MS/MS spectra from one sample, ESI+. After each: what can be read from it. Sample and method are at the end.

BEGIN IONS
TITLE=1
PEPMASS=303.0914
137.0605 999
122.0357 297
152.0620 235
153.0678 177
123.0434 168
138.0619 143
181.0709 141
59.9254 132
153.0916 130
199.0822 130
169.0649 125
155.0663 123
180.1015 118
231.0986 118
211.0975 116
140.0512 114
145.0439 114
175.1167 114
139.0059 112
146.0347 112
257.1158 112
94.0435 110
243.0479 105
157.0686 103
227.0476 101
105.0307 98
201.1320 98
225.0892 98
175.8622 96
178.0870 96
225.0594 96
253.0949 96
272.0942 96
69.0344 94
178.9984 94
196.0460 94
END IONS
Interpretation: Fragments with one fitting formula: 137.0605 C8H9O2+, 69.0344 C4H5O+. No confident formula. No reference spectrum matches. Retention 2.5 min.

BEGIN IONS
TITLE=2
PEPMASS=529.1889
529.1877 999 C22H34NaO13+ precursor
283.1546 587 C15H23O5+
317.0832 513 C11H18NaO9+
205.0482 340
234.0872 296
283.0170 269
267.1241 236 C14H19O5+
284.1273 222
397.1488 211
341.1548 209 C15H26NaO7+
181.0456 198
251.1278 198 C14H19O4+
307.1142 189 C14H20NaO6+
197.0829 184
232.9825 184
241.1379 181
224.9160 178
269.1922 173
57.9061 165
297.1415 165
337.0950 165
229.0754 162
339.0914 162
256.0294 159
175.0586 156 C5H12NaO5+
265.1488 156
304.1892 156
124.8942 154
233.0857 145
283.0411 145 C10H12NaO8+
312.1060 145
153.0668 143
283.1255 143
299.1949 143
206.0517 140
273.1104 140
END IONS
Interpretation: Best ion formula, uncertain: C22H34NaO13+. Confidence 0.78. Retention 2.8 min.

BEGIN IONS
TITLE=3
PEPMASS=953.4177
297.1490 999 C19H21O3+
279.1382 980 C19H19O2+
298.1517 223
223.0755 213 C15H11O2+
237.0902 209 C16H13O2+
280.1417 181
211.0761 153 C14H11O2+
261.1273 119 C19H17O+
251.1062 103 C17H15O2+
315.1595 85 C19H23O4+
238.0958 62
213.0898 58 C14H13O2+
199.0752 51 C13H11O2+
225.0909 45 C15H13O2+
99.0790 40
281.1501 35
299.1574 30
252.1103 26
295.1321 25
262.1281 23
195.0820 23
243.1176 21
224.0768 20
345.1461 20
END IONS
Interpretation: Best ion formula, uncertain: C50H65O18+. Confidence 0.88. Retention 3.6 min.
Ranked candidates for C25H32O9 [2M+H]+: OCC1OC(OC2CCc3ccc(O)c(c3)-c3cc(ccc3O)CCC(O)C2)C(O)C(O)C1O (0.24); none of these (0.76)

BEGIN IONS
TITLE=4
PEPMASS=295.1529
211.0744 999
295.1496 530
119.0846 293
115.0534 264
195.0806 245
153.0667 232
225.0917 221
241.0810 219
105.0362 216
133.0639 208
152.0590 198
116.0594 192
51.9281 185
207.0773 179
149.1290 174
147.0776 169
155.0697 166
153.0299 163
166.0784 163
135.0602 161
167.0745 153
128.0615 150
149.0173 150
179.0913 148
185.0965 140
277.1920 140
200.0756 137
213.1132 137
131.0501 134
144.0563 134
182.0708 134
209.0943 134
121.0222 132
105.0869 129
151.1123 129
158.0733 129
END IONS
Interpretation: Fragments with one fitting formula: 151.1123 C10H15O+, 115.0534 C9H7+. No confident formula. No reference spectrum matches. Retention 3.7 min.

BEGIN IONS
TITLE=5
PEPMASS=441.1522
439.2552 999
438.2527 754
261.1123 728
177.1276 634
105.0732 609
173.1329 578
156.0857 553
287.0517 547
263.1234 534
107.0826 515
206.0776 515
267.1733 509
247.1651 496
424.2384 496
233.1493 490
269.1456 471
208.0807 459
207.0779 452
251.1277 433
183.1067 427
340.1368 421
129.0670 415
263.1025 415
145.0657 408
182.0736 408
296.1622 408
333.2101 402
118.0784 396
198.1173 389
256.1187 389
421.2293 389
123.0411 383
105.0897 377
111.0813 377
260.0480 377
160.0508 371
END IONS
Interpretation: Best ion formula, uncertain: C22H26NaO8+. Retention 3.8 min.

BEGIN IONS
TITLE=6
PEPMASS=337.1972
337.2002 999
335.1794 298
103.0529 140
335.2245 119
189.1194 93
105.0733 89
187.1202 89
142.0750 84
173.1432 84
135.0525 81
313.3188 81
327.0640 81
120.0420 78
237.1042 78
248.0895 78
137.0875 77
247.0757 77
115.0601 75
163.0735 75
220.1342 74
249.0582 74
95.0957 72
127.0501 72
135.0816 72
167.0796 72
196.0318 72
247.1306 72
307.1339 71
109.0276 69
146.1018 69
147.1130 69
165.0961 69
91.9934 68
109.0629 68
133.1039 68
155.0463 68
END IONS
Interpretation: Best ion formula, uncertain: C17H30NaO5+. This spectrum alone may not be enough to confirm it. Retention 3.9 min.

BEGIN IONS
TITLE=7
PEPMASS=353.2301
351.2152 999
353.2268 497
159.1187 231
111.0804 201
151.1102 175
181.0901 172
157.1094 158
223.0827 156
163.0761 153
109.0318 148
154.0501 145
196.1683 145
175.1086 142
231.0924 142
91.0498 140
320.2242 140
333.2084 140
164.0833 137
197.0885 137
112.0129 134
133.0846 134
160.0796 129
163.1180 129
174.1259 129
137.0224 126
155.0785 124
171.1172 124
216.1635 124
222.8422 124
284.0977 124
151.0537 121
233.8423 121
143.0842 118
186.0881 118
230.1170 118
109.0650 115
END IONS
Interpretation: Fragments with one fitting formula: 171.1172 C13H15+, 109.0650 C7H9O+. No confident formula. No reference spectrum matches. Retention 4.2 min.

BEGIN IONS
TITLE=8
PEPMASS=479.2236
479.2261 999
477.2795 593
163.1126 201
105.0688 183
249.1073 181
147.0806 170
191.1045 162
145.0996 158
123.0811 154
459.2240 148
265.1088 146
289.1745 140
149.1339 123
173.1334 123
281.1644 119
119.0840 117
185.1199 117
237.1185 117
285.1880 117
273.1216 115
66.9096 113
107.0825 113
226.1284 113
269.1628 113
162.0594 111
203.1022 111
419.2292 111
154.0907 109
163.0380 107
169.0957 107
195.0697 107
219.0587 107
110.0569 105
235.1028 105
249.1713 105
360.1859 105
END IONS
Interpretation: Fragments with one fitting formula: 173.1334 C13H17+, 163.1126 C11H15O+, 123.0811 C8H11O+. No confident formula. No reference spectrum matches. Retention 4.6 min.

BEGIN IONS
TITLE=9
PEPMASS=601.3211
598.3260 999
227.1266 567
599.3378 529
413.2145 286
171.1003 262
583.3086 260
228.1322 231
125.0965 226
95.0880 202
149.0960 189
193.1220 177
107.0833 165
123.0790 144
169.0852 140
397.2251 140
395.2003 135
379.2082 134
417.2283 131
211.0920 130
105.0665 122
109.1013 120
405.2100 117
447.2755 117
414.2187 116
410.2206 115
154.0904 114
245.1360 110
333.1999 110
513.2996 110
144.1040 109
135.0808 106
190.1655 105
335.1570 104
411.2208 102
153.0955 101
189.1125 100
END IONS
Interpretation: Neutral losses: H2O to 583.3086. Fragments with one fitting formula: 135.0808 C9H11O+, 125.0965 C8H13O+, 109.1013 C8H13+. No confident formula. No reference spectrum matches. Retention 5.0 min.

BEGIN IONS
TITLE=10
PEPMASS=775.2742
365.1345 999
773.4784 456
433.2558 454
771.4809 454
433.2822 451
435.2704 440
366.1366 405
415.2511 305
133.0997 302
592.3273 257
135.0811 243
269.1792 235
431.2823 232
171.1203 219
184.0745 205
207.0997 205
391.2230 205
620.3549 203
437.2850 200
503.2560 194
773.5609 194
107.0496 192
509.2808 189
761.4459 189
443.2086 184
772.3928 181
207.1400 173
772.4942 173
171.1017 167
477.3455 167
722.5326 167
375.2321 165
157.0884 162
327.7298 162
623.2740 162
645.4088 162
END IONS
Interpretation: Fragments with one fitting formula: 135.0811 C9H11O+, 107.0496 C7H7O+. No confident formula. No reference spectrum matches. Retention 5.9 min.

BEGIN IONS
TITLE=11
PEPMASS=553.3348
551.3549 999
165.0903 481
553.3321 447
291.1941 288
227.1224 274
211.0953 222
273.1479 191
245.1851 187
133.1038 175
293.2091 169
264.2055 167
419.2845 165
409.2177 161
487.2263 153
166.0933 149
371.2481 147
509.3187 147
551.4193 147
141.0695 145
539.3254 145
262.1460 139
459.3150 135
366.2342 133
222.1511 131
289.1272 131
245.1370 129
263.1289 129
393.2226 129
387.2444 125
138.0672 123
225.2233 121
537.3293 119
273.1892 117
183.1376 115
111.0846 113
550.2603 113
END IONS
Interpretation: Fragments with one fitting formula: 141.0695 C11H9+. No confident formula. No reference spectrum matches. Retention 6.0 min.

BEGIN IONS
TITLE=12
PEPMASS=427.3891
324.3280 999 C21H42NO+
325.3292 403
327.1939 112
209.1405 95
211.0313 85
424.3983 85
157.0860 83 C8H13O3+
215.0658 82
323.7499 82
261.2099 76
153.0860 75
56.0613 74
222.1394 74
98.1055 72
177.1065 71
174.1287 70 C12H16N+
193.1168 70
286.1899 70
109.1046 68
177.1515 68
192.1067 68
350.2919 68
80.9362 67
149.0200 67
323.1696 67
157.1060 65
213.1396 64
105.0633 63
117.0694 63 C9H9+
151.8908 63
185.0886 63
383.3574 63
111.0616 61
257.1891 61
285.2085 61
326.3272 61
END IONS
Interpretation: Tentatively carboxymethyl-dimethyl-[3-(octadecanoylamino)propyl]azanium, CCCCCCCCCCCCCCCCCC(=O)NCCC[N+](C)(C)CC(=O)[O-] or a related isomer (C25H50N2O3, [M+H]+). A better scan would help confirm this. Confidence 0.60. Retention 6.1 min.
Ranked candidates for C25H50N2O3 [M+H]+: carboxymethyl-dimethyl-[3-(octadecanoylamino)propyl]azanium, CCCCCCCCCCCCCCCCCC(=O)NCCC[N+](C)(C)CC(=O)[O-] (0.60); CC(C)CCCCCCCCCCCCCCC(=O)NCCC[N+](C)(C)CC(=O)[O-] (0.05); none of these (0.35)

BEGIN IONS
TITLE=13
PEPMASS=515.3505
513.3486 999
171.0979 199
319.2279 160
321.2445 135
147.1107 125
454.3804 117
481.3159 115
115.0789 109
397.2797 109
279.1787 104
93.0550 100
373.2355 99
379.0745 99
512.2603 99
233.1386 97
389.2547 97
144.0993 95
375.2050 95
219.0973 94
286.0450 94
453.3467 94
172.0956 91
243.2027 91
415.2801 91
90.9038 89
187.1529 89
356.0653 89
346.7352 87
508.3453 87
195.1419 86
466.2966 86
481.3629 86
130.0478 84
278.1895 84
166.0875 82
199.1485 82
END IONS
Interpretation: Fragments with one fitting formula: 93.0550 C3H9O3+. No confident formula. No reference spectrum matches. Retention 6.6 min.

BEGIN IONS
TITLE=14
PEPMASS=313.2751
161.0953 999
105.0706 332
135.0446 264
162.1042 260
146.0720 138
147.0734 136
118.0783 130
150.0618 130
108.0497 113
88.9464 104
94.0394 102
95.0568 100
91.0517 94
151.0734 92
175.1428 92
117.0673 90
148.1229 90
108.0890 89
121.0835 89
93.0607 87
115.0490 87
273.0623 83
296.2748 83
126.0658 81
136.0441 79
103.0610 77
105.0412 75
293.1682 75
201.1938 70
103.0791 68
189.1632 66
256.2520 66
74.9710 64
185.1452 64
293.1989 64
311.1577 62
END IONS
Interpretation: Best ion formula, uncertain: C19H37O3+. A better scan would help confirm this. Retention 6.7 min.

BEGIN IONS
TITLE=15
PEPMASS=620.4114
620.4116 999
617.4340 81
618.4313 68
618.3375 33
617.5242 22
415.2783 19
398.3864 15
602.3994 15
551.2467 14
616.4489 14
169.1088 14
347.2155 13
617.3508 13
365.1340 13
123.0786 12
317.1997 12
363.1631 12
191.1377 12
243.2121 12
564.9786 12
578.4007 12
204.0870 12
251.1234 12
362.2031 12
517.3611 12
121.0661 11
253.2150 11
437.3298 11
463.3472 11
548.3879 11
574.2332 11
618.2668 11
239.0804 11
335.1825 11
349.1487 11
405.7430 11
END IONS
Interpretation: Neutral losses: H2O to 602.3994, C2H2O to 578.4007. No confident formula. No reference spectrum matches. Retention 7.7 min.

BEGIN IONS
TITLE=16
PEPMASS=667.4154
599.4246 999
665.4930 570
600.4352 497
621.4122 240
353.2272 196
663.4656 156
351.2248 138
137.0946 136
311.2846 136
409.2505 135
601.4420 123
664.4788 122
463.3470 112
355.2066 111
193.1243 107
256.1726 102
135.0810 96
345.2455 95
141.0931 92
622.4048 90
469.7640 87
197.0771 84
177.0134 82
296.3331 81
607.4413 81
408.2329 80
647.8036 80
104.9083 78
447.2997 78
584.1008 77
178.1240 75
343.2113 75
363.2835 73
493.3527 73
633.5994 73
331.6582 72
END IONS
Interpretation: Neutral losses: CH2O2 to 621.4122. Fragments with one fitting formula: 135.0810 C9H11O+. No confident formula. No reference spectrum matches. Retention 7.9 min.

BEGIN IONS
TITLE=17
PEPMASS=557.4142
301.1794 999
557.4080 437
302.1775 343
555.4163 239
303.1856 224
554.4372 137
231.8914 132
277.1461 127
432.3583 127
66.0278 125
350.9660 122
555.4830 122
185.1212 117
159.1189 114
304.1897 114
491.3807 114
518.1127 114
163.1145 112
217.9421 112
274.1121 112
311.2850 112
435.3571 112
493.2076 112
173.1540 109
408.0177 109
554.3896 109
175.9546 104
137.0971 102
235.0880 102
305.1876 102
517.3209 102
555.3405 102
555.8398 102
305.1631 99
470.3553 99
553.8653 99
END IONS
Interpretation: Fragments with one fitting formula: 173.1540 C10H21O2+, 137.0971 C9H13O+. No confident formula. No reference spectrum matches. Retention 8.4 min.

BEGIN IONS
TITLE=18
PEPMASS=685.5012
401.2296 999 C22H34NaO5+
685.5010 377 C40H70NaO7+ precursor
402.2294 329
403.2349 137
667.4565 131
239.1272 122 C13H19O4+
682.5332 89
226.9514 76
683.4927 72
377.2190 68
431.2663 67
460.2787 66
361.2307 63
681.5193 62
401.3168 60
399.2095 56
667.1165 55
666.7827 54
683.8156 53
285.9610 52
373.0473 51
384.1166 51
574.8907 49
240.1331 48
331.8755 48
411.9752 47
443.3426 46
359.2244 45
427.2458 45 C24H36NaO5+
574.0043 45
683.4309 45
273.1940 44
329.2399 44
336.9191 44
END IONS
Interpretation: Best ion formula, uncertain: C40H70NaO7+. Confidence 0.57. Retention 9.2 min.

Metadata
Study organism: Homo sapiens
MS platform: maXis
Study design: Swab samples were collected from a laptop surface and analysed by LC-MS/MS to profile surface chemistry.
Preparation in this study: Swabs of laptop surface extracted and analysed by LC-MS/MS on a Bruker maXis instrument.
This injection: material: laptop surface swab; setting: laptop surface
Study: laptop v3
Keywords: Laptop
MassIVE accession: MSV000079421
